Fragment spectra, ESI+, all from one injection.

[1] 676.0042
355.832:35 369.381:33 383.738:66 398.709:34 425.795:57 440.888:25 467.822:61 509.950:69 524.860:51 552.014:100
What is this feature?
Reads as inorganic or metal-containing ion. Confidence 0.65. RT 51.6 min.

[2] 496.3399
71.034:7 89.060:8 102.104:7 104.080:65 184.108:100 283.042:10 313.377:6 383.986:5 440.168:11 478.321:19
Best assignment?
Best ion formula, uncertain: C24H51NO7P+. Confidence 0.66. RT 51.5 min.

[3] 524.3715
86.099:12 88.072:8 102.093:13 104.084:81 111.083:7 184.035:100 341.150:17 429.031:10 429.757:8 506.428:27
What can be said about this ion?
Best ion formula, uncertain: C26H55NO7P+. A better scan would help confirm this. RT 51.5 min.

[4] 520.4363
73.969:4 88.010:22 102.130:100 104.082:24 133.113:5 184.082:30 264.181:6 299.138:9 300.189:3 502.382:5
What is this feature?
Best ion formula, uncertain: C32H58NO4+. Much of the strong signal is not assigned to this ion. RT 51.5 min.

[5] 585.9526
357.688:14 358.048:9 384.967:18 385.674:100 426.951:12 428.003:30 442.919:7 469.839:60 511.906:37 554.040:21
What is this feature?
Reads as inorganic or metal-containing ion. Confidence 0.65. RT 51.6 min.

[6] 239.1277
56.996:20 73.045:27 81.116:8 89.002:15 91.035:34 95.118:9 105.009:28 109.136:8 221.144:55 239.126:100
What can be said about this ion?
Best ion formula, uncertain: C13H19O4+. A better scan would help confirm this. Much of the strong signal is not assigned to this ion. RT 51.5 min.

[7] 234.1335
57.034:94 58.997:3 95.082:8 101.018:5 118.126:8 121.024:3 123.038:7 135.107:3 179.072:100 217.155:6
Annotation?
Best ion formula, uncertain: C10H20NO5+. Much of the strong signal is not assigned to this ion. RT 51.5 min.

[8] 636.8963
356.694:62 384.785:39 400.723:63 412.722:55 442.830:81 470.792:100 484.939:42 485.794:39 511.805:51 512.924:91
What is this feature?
Reads as inorganic or metal-containing ion. Confidence 0.65. RT 51.5 min.

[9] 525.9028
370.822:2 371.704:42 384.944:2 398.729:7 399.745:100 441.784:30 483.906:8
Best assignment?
Reads as inorganic or metal-containing ion. Confidence 0.65. RT 51.5 min.

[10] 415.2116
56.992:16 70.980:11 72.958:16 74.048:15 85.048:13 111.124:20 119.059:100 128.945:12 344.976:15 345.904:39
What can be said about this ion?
Best ion formula, uncertain: C24H31O6+. A better scan would help confirm this. Much of the strong signal is not assigned to this ion. RT 51.5 min.

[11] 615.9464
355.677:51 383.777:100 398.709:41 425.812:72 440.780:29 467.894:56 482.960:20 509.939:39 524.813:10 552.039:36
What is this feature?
Reads as inorganic or metal-containing ion. Confidence 0.65. RT 51.6 min.

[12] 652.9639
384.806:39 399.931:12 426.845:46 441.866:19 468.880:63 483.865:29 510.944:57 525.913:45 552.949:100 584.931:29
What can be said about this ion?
Reads as inorganic or metal-containing ion. Confidence 0.65. RT 51.5 min.

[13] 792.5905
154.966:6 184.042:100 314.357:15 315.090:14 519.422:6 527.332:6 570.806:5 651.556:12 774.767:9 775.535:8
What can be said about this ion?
Best ion formula, uncertain: C46H83NO7P+. RT 51.5 min.

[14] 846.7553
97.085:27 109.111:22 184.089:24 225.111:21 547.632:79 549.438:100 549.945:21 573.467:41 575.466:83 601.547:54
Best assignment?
Best ion formula, uncertain: C53H100NO6+. RT 51.5 min.

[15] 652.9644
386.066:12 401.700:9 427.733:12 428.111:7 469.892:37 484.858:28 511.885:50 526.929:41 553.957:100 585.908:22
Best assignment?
Reads as inorganic or metal-containing ion. Confidence 0.65. RT 51.5 min.

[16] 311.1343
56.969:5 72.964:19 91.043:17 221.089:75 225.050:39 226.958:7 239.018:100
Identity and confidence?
Reads as siloxane background ion. A better scan would help confirm this. Confidence 0.93. RT 51.5 min.

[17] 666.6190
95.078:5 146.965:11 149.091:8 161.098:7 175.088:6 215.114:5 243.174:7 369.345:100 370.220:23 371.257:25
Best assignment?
Best ion formula, uncertain: C45H80NO2+. Much of the strong signal is not assigned to this ion. RT 51.5 min.

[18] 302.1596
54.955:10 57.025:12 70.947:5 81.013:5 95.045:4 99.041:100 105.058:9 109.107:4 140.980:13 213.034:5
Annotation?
The ion is C14H24NO6+. A better scan would help confirm this. Much of the strong signal is not assigned to this ion. RT 51.5 min.

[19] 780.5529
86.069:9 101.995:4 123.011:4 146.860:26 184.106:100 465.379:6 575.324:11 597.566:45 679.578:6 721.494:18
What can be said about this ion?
Best ion formula, uncertain: C44H79NO8P+. A better scan would help confirm this. Much of the strong signal is not assigned to this ion. RT 51.6 min.

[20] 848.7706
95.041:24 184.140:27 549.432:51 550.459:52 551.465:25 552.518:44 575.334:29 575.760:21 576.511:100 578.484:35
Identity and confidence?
Best ion formula, uncertain: C53H102NO6+. RT 51.5 min.

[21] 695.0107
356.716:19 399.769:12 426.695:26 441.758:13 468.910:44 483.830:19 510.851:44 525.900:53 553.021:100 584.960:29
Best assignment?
Reads as inorganic or metal-containing ion. Confidence 0.65. RT 51.5 min.

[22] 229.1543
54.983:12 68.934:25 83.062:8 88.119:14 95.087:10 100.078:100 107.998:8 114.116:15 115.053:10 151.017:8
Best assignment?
Best ion formula, uncertain: C11H21N2O3+. A better scan would help confirm this. Much of the strong signal is not assigned to this ion. RT 51.6 min.

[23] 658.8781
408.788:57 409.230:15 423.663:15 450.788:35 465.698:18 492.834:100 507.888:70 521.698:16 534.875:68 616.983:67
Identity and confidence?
Reads as inorganic or metal-containing ion. Confidence 0.65. RT 51.5 min.

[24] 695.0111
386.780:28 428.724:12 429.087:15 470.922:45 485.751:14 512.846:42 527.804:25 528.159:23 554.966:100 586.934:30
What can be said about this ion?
Reads as inorganic or metal-containing ion. Confidence 0.65. RT 51.5 min.

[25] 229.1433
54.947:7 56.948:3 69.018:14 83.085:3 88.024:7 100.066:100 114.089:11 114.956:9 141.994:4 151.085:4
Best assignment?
Best ion formula, uncertain: C12H21O4+. Another ion of the same compound would help confirm this. Much of the strong signal is not assigned to this ion. RT 51.6 min.

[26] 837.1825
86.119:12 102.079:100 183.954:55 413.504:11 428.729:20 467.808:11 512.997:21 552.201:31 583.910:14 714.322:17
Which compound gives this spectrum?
No formula scored well. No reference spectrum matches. RT 51.5 min.

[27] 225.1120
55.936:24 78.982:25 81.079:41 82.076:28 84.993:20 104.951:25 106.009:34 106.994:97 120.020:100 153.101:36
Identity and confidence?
The ion is C12H17O4+. A better scan would help confirm this. Much of the strong signal is not assigned to this ion. RT 51.6 min.

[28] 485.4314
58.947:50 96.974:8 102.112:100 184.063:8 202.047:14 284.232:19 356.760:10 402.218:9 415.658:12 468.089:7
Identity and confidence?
Best ion formula, uncertain: C28H57N2O4+. Another ion of the same compound would help confirm this. Much of the strong signal is not assigned to this ion. RT 51.5 min.

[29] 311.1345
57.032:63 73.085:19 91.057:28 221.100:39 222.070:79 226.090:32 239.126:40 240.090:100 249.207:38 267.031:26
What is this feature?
Reads as siloxane background ion. A better scan would help confirm this. Confidence 0.93. RT 51.5 min.

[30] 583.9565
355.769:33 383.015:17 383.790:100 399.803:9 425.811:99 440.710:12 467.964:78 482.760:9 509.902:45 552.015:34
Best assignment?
Reads as inorganic or metal-containing ion. Confidence 0.65. RT 51.5 min.

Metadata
Source: Homo sapiens
Instrument: Orbitrap Eclipse
Sample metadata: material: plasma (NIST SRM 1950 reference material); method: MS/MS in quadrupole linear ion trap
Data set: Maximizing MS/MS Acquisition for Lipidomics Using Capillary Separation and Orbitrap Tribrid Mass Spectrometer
